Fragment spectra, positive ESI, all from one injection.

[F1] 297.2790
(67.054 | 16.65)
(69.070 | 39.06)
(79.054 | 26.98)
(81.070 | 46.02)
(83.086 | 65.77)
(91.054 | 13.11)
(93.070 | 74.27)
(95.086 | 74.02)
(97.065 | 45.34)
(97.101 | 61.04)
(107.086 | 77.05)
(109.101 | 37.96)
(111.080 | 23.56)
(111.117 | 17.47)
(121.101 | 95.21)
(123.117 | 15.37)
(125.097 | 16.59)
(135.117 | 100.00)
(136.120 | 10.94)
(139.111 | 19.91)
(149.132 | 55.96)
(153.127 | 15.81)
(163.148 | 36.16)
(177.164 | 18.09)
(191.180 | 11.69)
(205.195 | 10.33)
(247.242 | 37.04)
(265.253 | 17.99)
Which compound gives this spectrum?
C19H37O2+; most likely C19H36O2 as [M+H]+. No structure assigned. Class: Fatty Acyls. Estimated probability 0.83. Observed at 477 s.
Annotated peaks: 67.054 = C5H7+ | 69.070 = C5H9+ | 79.054 = C6H7+ | 81.070 = C6H9+ | 83.086 = C6H11+ | 91.054 = C7H7+ | 93.070 = C7H9+ | 95.086 = C7H11+ | 97.065 = C6H9O+ | 97.101 = C7H13+ | 107.086 = C8H11+ | 109.101 = C8H13+ | 111.080 = C7H11O+ | 111.117 = C8H15+ | 121.101 = C9H13+ | 123.117 = C9H15+ | 125.097 = C8H13O+ | 135.117 = C10H15+ | 139.111 = C9H15O+ | 149.132 = C11H17+ | 153.127 = C10H17O+ | 163.148 = C12H19+ | 247.242 = C18H31+ loss of CH6O2 | 265.253 = C18H33O+ loss of CH4O

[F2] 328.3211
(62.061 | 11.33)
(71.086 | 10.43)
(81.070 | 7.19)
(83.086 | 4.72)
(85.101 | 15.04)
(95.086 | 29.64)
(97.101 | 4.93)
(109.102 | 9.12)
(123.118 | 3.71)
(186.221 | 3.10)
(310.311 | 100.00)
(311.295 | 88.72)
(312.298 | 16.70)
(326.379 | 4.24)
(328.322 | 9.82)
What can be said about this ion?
[M+H]+ of C20H41NO2; a weak lead is NAE 18:0, CCCCCCCCCCCCCCCCCC(=O)NCCO or something close to it. Class: Organonitrogen compounds. Estimated probability 0.58. Observed at 485 s.
Annotated peaks: 62.061 = C2H8NO+ | 71.086 = C5H11+ | 81.070 = C6H9+ | 83.086 = C6H11+ | 85.101 = C6H13+ | 95.086 = C7H11+ | 97.101 = C7H13+ | 109.102 = C8H13+ | 310.311 = C20H40NO+ loss of H2O | 311.295 = C20H39O2+ loss of NH3 | 328.322 = precursor
Structure candidates for C20H41NO2 [M+H]+, most likely first: 58% NAE 18:0, CCCCCCCCCCCCCCCCCC(=O)NCCO | 42% other

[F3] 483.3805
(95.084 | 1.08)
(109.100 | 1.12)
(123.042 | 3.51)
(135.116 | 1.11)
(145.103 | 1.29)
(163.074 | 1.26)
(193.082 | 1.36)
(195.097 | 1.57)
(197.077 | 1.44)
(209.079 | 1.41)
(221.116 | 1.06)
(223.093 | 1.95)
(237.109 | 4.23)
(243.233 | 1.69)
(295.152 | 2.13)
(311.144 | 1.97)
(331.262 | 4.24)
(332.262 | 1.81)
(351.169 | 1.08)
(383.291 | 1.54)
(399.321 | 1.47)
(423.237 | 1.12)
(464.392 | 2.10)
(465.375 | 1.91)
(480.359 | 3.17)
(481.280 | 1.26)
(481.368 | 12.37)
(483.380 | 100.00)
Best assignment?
Best ion formula, uncertain: C30H52NaO3+. The call may need more than this one scan. Observed at 479 s.

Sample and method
Source: Ceratotherium simum simum
Acquired on: maXis
Preparation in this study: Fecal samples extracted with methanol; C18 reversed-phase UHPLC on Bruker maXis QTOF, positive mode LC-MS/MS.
Extract: methanol
Method: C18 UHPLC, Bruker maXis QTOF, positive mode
Material: feces
Dataset: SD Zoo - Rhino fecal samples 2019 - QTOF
